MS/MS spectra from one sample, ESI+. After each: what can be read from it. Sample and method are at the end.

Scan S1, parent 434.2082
  130.064; 19
  131.069; 7
  144.045; 72 C9H6NO+
  145.046; 6
  148.077; 12
  162.112; 7
  164.072; 22 C9H10NO2+
  166.086; 15
  182.083; 11
  247.121; 7
  249.103; 14 C16H13N2O+ (loss of C9H15NO3)
  250.110; 8 C13H16NO4+ (loss of C12H12N2)
  263.120; 6 C17H15N2O+ (loss of C8H13NO3)
  291.113; 27 C18H15N2O2+ (loss of C7H13NO2)
  292.116; 10
  309.124; 100 C18H17N2O3+ (loss of C7H11NO)
  310.127; 16
  311.137; 5
  431.276; 7
Assignment: Likely formula C25H27N3O4 ([M+H]+, ion C25H28N3O4+). This scan alone may not settle the call. It comes off at 270 s.

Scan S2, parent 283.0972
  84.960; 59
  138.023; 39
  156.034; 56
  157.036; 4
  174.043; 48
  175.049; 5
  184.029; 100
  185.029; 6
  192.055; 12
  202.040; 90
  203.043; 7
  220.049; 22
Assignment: Probably not a sample metabolite as such: calcium adduct ion, CaC11H19N2O4+. It comes off at 32 s.

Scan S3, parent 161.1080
  91.055; 6 C7H7+ (loss of C3H6N2)
  115.055; 15 C9H7+ (loss of CH6N2)
  117.069; 20
  127.056; 5
  143.074; 38 C10H9N+•
  144.081; 100 C10H10N+ (loss of NH3)
  145.066; 4
  145.084; 11
  155.062; 7
Assignment: [M+H]+ of C10H12N2, probably Tryptamine, NCCc1c[nH]c2ccccc12. It comes off at 68 s.
Structure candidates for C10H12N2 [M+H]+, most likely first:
0.83 Tryptamine, NCCc1c[nH]c2ccccc12
0.17 something else

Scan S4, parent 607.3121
  148.077; 25 C9H10NO+
  166.087; 100 C9H12NO2+
  167.091; 11
  180.104; 5 C10H14NO2+
  273.162; 16 C16H21N2O2+
  291.170; 22 C16H23N2O3+
  292.174; 5
  357.145; 8 C19H21N2O5+
  482.223; 6
Assignment: Likely formula C33H42N4O7 ([M+H]+, ion C33H43N4O7+). Class: Tetrapyrroles and derivatives. It comes off at 284 s.

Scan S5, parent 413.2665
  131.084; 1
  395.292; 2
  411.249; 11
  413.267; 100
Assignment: The ion is C24H38NaO4+. This scan alone may not settle the call. It comes off at 328 s.

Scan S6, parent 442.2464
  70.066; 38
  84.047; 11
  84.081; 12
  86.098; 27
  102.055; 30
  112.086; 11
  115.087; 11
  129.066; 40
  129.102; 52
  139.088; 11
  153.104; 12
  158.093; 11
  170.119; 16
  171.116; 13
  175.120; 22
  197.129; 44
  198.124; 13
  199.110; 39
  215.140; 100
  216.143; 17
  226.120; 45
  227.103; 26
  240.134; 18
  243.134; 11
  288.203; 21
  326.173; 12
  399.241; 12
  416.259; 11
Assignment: Mass differences fit HNCO to 399.241. Small ions: 170.119 C9H16NO2+, 158.093 C6H12N3O2+, 153.104 C8H13N2O+, 129.066 C5H9N2O2+, 115.087 C5H11N2O+, 102.055 C4H8NO2+, 84.081 C5H10N+, 70.066 C4H8N+. Candidate ion formulas, none certain: C23H32N5O4+ (88% of fragment height). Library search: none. It comes off at 154 s.

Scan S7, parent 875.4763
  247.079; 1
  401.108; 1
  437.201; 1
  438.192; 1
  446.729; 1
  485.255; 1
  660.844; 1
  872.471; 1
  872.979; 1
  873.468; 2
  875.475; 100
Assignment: The ion is C45H72NaO15+. Another ion of the same compound would help confirm this. It comes off at 347 s.

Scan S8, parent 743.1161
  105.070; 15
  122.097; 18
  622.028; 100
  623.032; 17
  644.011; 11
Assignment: Small ions: 122.097 C8H12N+, 105.070 C8H9+. No confident formula. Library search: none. It comes off at 41 s.

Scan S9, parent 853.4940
  109.029; 22 C6H5O2+
  127.039; 21 C6H7O3+
  169.050; 27 C8H9O4+
  187.061; 33 C8H11O5+
  229.071; 8 C10H13O6+
  247.082; 29 C10H15O7+
  421.348; 6 C30H45O+
  437.194; 100 C33H25O+
  438.197; 28
  439.201; 4
  439.357; 11 C30H47O2+
  457.370; 9 C30H49O3+
Assignment: Likely formula C45H72O15 ([M+H]+, ion C45H73O15+). It comes off at 345 s.

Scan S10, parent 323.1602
  96.080; 5 C6H10N+
  124.077; 21 C7H10NO+ (loss of C9H13NO4)
  136.077; 34 C8H10NO+ (loss of C8H13NO4)
  137.078; 4
  164.071; 100 C9H10NO2+ (loss of C7H13NO3)
  165.077; 7
  182.082; 22 C9H12NO3+ (loss of C7H11NO2)
Assignment: Best ion formula, uncertain: C16H23N2O5+. It comes off at 188 s.

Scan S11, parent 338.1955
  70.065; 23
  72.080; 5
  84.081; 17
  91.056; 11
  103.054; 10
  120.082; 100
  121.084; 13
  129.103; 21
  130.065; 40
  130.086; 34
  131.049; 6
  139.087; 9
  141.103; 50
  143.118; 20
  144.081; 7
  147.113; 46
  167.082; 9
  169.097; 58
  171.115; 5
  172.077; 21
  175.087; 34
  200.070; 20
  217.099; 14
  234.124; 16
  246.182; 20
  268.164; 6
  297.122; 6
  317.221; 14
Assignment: Small ions: 147.113 C6H15N2O2+, 144.081 C10H10N+, 130.065 C9H8N+, 129.103 C6H13N2O+, 120.082 C8H10N+, 103.054 C8H7+, 91.056 C7H7+, 84.081 C5H10N+, 70.065 C4H8N+. No confident formula. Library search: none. It comes off at 161 s.

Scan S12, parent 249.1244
  84.960; 6
  115.055; 10 C9H7+ (loss of C4H10N2O3)
  127.008; 7
  130.065; 10 C9H8N+ (loss of C4H9NO3)
  132.081; 8 C9H10N+ (loss of C4H7NO3)
  143.074; 19 C10H9N+•
  144.082; 100 C10H10N+ (loss of C3H7NO3)
  145.017; 7
  145.085; 15
  154.066; 11 C11H8N+ (loss of C2H9NO3)
  156.081; 31 C11H10N+ (loss of C2H7NO3)
  158.096; 54 C11H12N+ (loss of C2H5NO3)
  159.100; 8
  160.078; 10
  167.074; 12 C12H9N+•
  168.082; 78 C12H10N+ (loss of CH7NO3)
  169.087; 22
  170.097; 15 C12H12N+ (loss of CH5NO3)
  172.075; 63
  173.080; 13
  183.069; 14 C12H9NO+•
  184.077; 7 C12H10NO+ (loss of CH7NO2)
  186.093; 12 C12H12NO+ (loss of CH5NO2)
  196.079; 28
  201.071; 5
  202.086; 8 C12H12NO2+ (loss of CH5NO)
  214.087; 22 C13H12NO2+ (loss of H2O + NH3)
  232.096; 12
Assignment: Likely formula C13H16N2O3 ([M+H]+, ion C13H17N2O3+). It comes off at 64 s.
Structure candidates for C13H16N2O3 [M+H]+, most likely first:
0.26 2-amino-3-[2-(2-hydroxyethyl)-1H-indol-3-yl]propanoic acid, NC(Cc1c(CCO)[nH]c2ccccc12)C(=O)O
0.06 NC(CC12COCC1Nc1ccccc12)C(=O)O
0.04 NC(CC12CCOC1Nc1ccccc12)C(=O)O
0.04 NC(CC12OCCC1Nc1ccccc12)C(=O)O
0.60 something else

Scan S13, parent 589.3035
  299.140; 5 C17H19N2O3+
  301.155; 6 C17H21N2O3+
  333.184; 7 C18H25N2O4+
  346.194; 15 C22H24N3O+
  347.195; 4
  348.209; 28 C22H26N3O+
  349.214; 5
  392.197; 13 C23H26N3O3+ (loss of C10H15NO3)
  405.208; 8 C26H29O4+ (loss of C7H12N4O2)
  406.212; 20
  407.222; 8
  421.235; 22 C22H33N2O6+ (loss of C11H8N2)
  422.242; 8
  447.212; 11
  464.218; 100 C26H30N3O5+ (loss of C7H11NO)
  465.224; 85
  466.229; 33
  467.241; 6
  589.302; 26 C33H41N4O6+ precursor
Assignment: Likely formula C33H40N4O6 ([M+H]+, ion C33H41N4O6+). It comes off at 275 s.
Structure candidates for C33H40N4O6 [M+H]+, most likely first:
0.13 CC=C1C(=CC2=NC(=Cc3[nH]c(CC4NC(=O)C(CC)=C4C)c(C)c3CCC(=O)O)C(CCC(=O)O)=C2C)NC(=O)C1C (in silico)
0.87 something else

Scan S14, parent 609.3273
  124.076; 7 C7H10NO+
  180.102; 100 C10H14NO2+
  181.105; 12
  287.139; 4 C16H19N2O3+
  303.171; 57 C17H23N2O3+
  304.175; 10
  445.224; 4
  484.245; 8 C26H34N3O6+ (loss of C7H11NO)
Assignment: Likely formula C33H44N4O7 ([M+H]+, ion C33H45N4O7+). Class: Tetrapyrroles and derivatives. It comes off at 265 s.
Structure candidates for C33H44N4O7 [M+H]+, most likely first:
0.30 CCC1=C(C)C(Cc2[nH]c(Cc3[nH]c(CC4NC(=O)C(C)=C4CCO)c(C)c3CCC(=O)O)c(CCC(=O)O)c2C)NC1=O
0.04 CC=C1C(=O)NC(Cc2[nH]c(Cc3[nH]c(=CC4NC(=O)C(C)C4CC)c(=CO)c3CCC(=O)O)c(CCC(=O)O)c2C)C1C
0.04 CCC1C(=O)NC(Cc2[nH]c(Cc3[nH]c(C=C4NC(=O)C(C)C4CC)c(C)c3CCC(=O)O)c(CCC(=O)O)c2C)C1=CO
0.62 something else

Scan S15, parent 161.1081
  91.054; 10 C7H7+ (loss of C3H6N2)
  100.075; 7
  103.054; 6
  115.055; 25 C9H7+ (loss of CH6N2)
  117.068; 24
  118.073; 5
  118.943; 6
  127.054; 11
  128.052; 5
  143.075; 48
  144.032; 5
  144.081; 100 C10H10N+ (loss of NH3)
  145.067; 8
  145.085; 19
  155.061; 13
Assignment: Best ion formula, uncertain: C10H13N2+. Another ion of the same compound would help confirm this. It comes off at 76 s.

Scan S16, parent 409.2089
  86.098; 33
  87.056; 9 C3H7N2O+
  110.071; 5 C5H8N3+
  136.076; 35 C8H10NO+
  138.093; 24
  141.103; 42 C7H13N2O+
  146.064; 7
  155.118; 61 C8H15N2O+
  156.121; 9
  158.031; 4
  165.056; 13 C9H9O3+
  166.085; 8
  182.080; 14 C7H10N4O2+•
  182.129; 7 C9H16N3O+
  183.113; 38 C9H15N2O2+
  200.140; 100 C9H18N3O2+
  201.144; 15
  211.108; 5 C10H15N2O3+ (loss of C9H14N2O3)
  220.060; 6 C11H10NO4+ (loss of C8H19N3O2)
  228.127; 6
  375.149; 6
Assignment: [M+H]+ of C19H28N4O6; a weak lead is Asn-Leu-Tyr, CC(C)CC(NC(=O)C(N)CC(N)=O)C(=O)NC(Cc1ccc(O)cc1)C(=O)O or something close to it. It comes off at 148 s.
Structure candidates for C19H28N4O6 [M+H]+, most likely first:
0.42 Asn-Leu-Tyr, CC(C)CC(NC(=O)C(N)CC(N)=O)C(=O)NC(Cc1ccc(O)cc1)C(=O)O
0.10 Asn-Ile-Tyr, CCC(C)C(NC(=O)C(N)CC(N)=O)C(=O)NC(Cc1ccc(O)cc1)C(=O)O
0.48 something else

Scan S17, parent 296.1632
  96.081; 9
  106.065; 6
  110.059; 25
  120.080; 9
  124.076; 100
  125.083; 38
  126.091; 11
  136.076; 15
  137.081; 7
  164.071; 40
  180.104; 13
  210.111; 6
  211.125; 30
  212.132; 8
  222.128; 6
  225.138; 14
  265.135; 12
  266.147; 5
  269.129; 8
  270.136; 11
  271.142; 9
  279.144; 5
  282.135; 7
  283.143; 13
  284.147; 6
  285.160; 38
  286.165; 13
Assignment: Small ions: 106.065 C7H8N+, 96.081 C6H10N+. Candidate ion formulas, none certain: C12H27NO5P+ (53% of fragment height). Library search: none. It comes off at 244 s.

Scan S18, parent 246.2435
  70.065; 5
  88.076; 15
  98.989; 5
  106.086; 12
  120.081; 36
  124.087; 6
  202.219; 9
  228.233; 34 C14H30NO+ (loss of H2O)
  246.244; 100 C14H32NO2+ precursor
Assignment: The ion is C14H32NO2+. It comes off at 269 s.

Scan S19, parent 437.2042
  116.071; 11 C5H10NO2+
  161.072; 4 C9H9N2O+
  195.077; 72 C9H11N2O3+
  196.078; 8
  223.072; 100 C10H11N2O4+
  224.074; 10
  294.148; 6
Assignment: Best ion formula, uncertain: C20H29N4O7+. It comes off at 146 s.

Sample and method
Source: Acinonyx jubatus
Acquired on: maXis
Study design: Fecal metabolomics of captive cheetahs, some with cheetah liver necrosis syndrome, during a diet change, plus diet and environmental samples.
Run details: material: feces; health: healthy; time: day 23 of diet change
Dataset: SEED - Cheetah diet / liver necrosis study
